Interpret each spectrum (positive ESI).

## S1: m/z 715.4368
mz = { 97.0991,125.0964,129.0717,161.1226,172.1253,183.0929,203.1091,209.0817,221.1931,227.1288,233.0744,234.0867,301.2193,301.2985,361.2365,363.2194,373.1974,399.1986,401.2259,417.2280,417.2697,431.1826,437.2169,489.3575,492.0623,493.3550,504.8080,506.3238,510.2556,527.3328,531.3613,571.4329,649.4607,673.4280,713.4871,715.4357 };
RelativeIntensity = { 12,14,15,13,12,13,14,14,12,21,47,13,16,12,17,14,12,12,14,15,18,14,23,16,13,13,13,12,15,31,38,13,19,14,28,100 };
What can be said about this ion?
Losses from the precursor: C2H2O to 673.4280. By mass alone: 125.0964 C8H13O+. tR 459 s.

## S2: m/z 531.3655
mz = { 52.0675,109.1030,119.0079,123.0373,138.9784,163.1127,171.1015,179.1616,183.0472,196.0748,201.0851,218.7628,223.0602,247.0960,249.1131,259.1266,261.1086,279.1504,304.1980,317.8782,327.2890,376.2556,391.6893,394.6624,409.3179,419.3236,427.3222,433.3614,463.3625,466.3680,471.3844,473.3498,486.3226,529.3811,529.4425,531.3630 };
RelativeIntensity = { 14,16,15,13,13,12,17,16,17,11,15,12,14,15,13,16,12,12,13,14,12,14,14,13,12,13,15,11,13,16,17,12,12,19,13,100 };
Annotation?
Ion formula probably C30H52NaO6+. tR 459 s.

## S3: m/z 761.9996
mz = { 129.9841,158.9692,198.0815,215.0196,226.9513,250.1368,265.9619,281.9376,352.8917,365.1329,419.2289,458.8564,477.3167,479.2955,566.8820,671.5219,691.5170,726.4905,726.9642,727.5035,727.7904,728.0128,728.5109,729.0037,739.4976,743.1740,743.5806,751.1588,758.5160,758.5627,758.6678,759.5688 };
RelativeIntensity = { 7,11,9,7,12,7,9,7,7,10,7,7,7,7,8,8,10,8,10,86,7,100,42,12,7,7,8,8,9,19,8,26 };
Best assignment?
Losses from the precursor: H2S to 728.0128, H2O + NH3 to 726.9642. tR 544 s.

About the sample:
Species named by the depositors: Homo sapiens
Acquired on: maXis
Study design: Swab samples were collected from a laptop surface and analysed by LC-MS/MS to profile surface chemistry.
Preparation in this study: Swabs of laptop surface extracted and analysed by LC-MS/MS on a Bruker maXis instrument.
Material: laptop surface swab
Setting: laptop surface
Dataset: laptop v3
Keywords: Laptop
MassIVE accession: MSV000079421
